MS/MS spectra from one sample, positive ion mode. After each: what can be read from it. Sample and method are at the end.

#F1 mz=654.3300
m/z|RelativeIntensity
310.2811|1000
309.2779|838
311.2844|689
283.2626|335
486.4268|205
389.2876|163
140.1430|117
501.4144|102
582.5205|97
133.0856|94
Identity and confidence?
By mass alone: 140.1430 C9H18N+. Observed at 25.0 min.

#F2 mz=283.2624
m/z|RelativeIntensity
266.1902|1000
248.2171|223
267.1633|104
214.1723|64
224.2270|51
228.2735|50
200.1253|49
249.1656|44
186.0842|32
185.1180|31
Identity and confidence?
Ion formula probably C18H35O2+. Some main peaks are unassigned, so the spectrum may be mixed. Observed at 26.4 min.

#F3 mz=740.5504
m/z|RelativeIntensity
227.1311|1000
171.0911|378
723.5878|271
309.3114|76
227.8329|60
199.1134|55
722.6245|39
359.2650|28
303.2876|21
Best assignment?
Composition C38H78NO12+; not identified further. A better scan would help confirm this. Estimated probability 0.97. Observed at 26.0 min.

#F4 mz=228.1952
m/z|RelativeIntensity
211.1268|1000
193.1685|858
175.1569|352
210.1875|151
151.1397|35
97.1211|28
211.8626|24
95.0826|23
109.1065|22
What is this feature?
Ion formula probably C13H26NO2+. Some main peaks are unassigned, so the spectrum may be mixed. Observed at 26.2 min.

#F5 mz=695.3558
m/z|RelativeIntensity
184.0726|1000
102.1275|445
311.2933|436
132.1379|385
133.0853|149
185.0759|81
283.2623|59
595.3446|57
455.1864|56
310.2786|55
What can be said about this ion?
By mass alone: 132.1379 C7H18NO+, 102.1275 C6H16N+. Observed at 23.9 min.

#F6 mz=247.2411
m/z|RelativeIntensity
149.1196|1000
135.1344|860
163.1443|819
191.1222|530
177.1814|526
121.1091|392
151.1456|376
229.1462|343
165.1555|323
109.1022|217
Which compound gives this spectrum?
Composition C18H31+; not identified further. A better scan would help confirm this. Some main peaks are unassigned, so the spectrum may be mixed. Observed at 24.9 min.

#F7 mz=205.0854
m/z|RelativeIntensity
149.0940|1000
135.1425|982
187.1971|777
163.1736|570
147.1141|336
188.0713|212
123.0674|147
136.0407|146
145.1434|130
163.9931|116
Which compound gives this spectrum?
Composition C12H13O3+; not identified further. A better scan would help confirm this. Some main peaks are unassigned, so the spectrum may be mixed. Observed at 27.4 min.

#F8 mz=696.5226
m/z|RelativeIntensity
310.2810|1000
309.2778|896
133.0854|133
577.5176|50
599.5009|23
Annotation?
Composition C36H74NO11+; not identified further. Estimated probability 0.95. Observed at 24.4 min.

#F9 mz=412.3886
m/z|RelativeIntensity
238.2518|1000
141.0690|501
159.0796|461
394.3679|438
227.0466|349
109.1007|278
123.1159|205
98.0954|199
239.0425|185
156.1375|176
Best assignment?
By mass alone: 141.0690 C11H9+, 123.1159 C9H15+, 109.1007 C8H13+. Ranked ion formulas (unconfirmed): C24H50N3O2+ (score 0.49, explains 57%). Observed at 24.0 min.

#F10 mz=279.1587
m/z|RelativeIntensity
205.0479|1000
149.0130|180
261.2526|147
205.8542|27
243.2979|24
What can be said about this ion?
Composition C16H23O4+; not identified further. A better scan would help confirm this. Some main peaks are unassigned, so the spectrum may be mixed. Observed at 25.9 min.

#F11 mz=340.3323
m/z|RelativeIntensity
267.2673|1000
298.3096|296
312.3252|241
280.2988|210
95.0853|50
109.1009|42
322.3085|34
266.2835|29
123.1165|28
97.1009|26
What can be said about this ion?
By mass alone: 95.0853 C7H11+. Ranked ion formulas (unconfirmed): C20H42N3O+ (score 0.18, explains 96%). Observed at 24.8 min.

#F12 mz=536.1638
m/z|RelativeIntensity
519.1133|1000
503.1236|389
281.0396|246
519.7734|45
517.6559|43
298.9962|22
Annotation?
Reads as siloxane background ion. A better scan would help confirm this. Estimated probability 0.93. Observed at 26.7 min.

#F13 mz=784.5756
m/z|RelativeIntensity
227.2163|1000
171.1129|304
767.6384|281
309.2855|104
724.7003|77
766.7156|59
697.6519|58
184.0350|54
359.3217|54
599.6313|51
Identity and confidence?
Composition C40H82NO13+; not identified further. A better scan would help confirm this. Some main peaks are unassigned, so the spectrum may be mixed. Observed at 25.4 min.

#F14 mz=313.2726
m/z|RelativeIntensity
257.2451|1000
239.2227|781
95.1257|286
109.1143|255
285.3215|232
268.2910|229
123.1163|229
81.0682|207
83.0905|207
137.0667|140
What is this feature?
Ion formula probably C19H37O3+. Some main peaks are unassigned, so the spectrum may be mixed. Observed at 24.7 min.

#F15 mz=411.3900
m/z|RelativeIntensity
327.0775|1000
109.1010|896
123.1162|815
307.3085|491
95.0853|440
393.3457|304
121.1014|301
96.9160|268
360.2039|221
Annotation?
By mass alone: 123.1162 C9H15+, 109.1010 C8H13+, 95.0853 C7H11+. Observed at 24.0 min.

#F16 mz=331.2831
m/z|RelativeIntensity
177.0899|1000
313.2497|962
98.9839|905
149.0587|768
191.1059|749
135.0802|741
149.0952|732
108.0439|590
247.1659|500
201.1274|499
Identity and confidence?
Ion C19H39O4+, likely [M+H]+ of C19H38O4; structure open. Observed at 24.7 min.

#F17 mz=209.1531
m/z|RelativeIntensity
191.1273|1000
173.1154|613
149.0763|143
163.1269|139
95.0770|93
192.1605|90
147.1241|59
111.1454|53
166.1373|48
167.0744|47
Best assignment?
Composition C13H21O2+; not identified further. A better scan would help confirm this. Some main peaks are unassigned, so the spectrum may be mixed. Observed at 26.4 min.

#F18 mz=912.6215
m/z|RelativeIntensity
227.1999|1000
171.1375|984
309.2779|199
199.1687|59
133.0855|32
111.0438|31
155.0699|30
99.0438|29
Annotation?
Ion formula probably C46H90NO16+. Estimated probability 0.57. Observed at 23.9 min.

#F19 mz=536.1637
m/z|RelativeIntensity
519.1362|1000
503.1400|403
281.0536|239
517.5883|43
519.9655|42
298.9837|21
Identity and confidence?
Reads as siloxane background ion. A better scan would help confirm this. Estimated probability 0.93. Observed at 27.6 min.

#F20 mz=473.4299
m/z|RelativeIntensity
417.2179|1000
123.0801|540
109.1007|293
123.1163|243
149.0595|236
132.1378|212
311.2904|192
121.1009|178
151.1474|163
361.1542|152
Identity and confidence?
By mass alone: 132.1378 C7H18NO+, 123.1163 C9H15+, 109.1007 C8H13+. Observed at 26.3 min.

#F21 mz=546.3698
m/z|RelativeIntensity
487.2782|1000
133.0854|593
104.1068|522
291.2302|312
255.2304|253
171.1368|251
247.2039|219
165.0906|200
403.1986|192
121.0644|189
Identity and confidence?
By mass alone: 104.1068 C5H14NO+. Observed at 26.7 min.

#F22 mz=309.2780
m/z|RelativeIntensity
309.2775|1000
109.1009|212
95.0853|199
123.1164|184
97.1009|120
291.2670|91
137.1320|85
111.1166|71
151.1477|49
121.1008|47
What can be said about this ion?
Mass differences fit H2O to 291.2670. Ion formula probably C20H37O2+. A better scan would help confirm this. Estimated probability 0.72. Observed at 26.9 min.

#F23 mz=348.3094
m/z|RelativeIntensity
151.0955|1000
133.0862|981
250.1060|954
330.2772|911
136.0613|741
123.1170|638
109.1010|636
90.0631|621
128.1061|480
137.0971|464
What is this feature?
By mass alone: 133.0862 C6H13O3+, 123.1170 C9H15+, 109.1010 C8H13+. Observed at 24.8 min.

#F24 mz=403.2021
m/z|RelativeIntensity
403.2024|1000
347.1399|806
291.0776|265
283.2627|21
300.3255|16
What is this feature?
Mass differences fit C4H8 to 347.1399. Ion formula probably C23H32O4P+. Estimated probability 0.67. Observed at 26.8 min.
Candidates for C23H31O4P [M+H]+, with the chance of each: Cc1cc2c(c(C(C)(C)C)c1)OP(=O)(O)Oc1c(cc(C)cc1C(C)(C)C)C2: 46%; not listed: 54%

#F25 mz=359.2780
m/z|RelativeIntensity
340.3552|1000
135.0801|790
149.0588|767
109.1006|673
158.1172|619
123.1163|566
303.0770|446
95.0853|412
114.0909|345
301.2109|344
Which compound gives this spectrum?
By mass alone: 123.1163 C9H15+, 109.1006 C8H13+, 95.0853 C7H11+. Observed at 24.3 min.

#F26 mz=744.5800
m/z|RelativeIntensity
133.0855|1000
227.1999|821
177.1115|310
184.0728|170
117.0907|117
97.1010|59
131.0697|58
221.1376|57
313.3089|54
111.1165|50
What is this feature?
[M+NH4]+ of C38H78O12; a weak lead is CCCCCCCCCCCCCCCCOCCOCCOCCOCCOCCOCCOCCOCCOCCOCCOCCO or something close to it. Likely class: Organooxygen compounds. Estimated probability 0.52. Observed at 26.2 min.
Candidates for C38H78O12 [M+NH4]+, with the chance of each: CCCCCCCCCCCCCCCCOCCOCCOCCOCCOCCOCCOCCOCCOCCOCCOCCO: 47%; not listed: 53%

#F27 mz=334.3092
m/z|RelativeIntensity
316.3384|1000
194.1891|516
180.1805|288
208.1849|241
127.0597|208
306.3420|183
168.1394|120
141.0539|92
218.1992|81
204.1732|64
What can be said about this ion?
Ion formula probably C22H40NO+. Some main peaks are unassigned, so the spectrum may be mixed. Observed at 25.1 min.

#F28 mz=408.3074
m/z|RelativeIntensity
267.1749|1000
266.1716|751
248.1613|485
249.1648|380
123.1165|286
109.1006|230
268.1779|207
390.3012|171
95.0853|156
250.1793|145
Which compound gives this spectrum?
By mass alone: 123.1165 C9H15+, 109.1006 C8H13+, 95.0853 C7H11+. Observed at 26.3 min.

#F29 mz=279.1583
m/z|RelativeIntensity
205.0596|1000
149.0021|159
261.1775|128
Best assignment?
Composition C16H23O4+; not identified further. A better scan would help confirm this. Some main peaks are unassigned, so the spectrum may be mixed. Observed at 24.8 min.

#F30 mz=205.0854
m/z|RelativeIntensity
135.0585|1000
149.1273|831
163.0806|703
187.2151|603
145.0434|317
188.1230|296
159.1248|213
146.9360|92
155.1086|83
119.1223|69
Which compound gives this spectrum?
Composition C12H13O3+; not identified further. A better scan would help confirm this. Some main peaks are unassigned, so the spectrum may be mixed. Observed at 25.8 min.

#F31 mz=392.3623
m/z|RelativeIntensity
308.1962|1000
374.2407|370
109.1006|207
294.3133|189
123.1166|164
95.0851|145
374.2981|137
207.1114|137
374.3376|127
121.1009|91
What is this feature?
By mass alone: 123.1166 C9H15+, 109.1006 C8H13+, 95.0851 C7H11+. Observed at 25.6 min.

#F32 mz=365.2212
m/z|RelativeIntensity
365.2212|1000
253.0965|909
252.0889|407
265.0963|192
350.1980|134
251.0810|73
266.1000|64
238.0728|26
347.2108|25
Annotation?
[M+H]+ of C23H28N2O2; a weak lead is 1-(methylamino)-4-(octylamino)anthracene-9,10-dione, CCCCCCCCNc1ccc(NC)c2c1C(=O)c1ccccc1C2=O or something close to it. Likely class: Anthracenes. Estimated probability 0.51. Observed at 24.5 min.
Candidates for C23H28N2O2 [M+H]+, with the chance of each: 1-(methylamino)-4-(octylamino)anthracene-9,10-dione, CCCCCCCCNc1ccc(NC)c2c1C(=O)c1ccccc1C2=O: 40%; 1-(2-ethylhexylamino)-4-(methylamino)anthracene-9,10-dione, CCCCC(CC)CNc1ccc(NC)c2c1C(=O)c1ccccc1C2=O: 3%; not listed: 57%

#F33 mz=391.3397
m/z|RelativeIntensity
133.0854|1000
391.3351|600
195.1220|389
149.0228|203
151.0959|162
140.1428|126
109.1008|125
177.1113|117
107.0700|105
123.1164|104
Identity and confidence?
[M+H]+ of C22H46O5; a weak lead is 2-[2-[2-(2-tetradecoxyethoxy)ethoxy]ethoxy]ethanol, CCCCCCCCCCCCCCOCCOCCOCCOCCO or something close to it. Likely class: Organooxygen compounds. Estimated probability 0.51. Observed at 24.4 min.
Candidates for C22H46O5 [M+H]+, with the chance of each: 2-[2-[2-(2-tetradecoxyethoxy)ethoxy]ethoxy]ethanol, CCCCCCCCCCCCCCOCCOCCOCCOCCO: 22%; not listed: 78%

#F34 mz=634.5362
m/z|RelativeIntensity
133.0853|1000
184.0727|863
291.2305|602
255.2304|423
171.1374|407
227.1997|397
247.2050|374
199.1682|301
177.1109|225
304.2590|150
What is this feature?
Not annotated. Observed at 24.9 min.

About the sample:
Organism: Homo sapiens
Acquired on: LTQ Orbitrap Velos
This injection: treatment: mock infection (control); material: primary lung fibroblasts; time: 0 h; method: lipidomics LC-MS/MS, HSST3 column, positive mode
Data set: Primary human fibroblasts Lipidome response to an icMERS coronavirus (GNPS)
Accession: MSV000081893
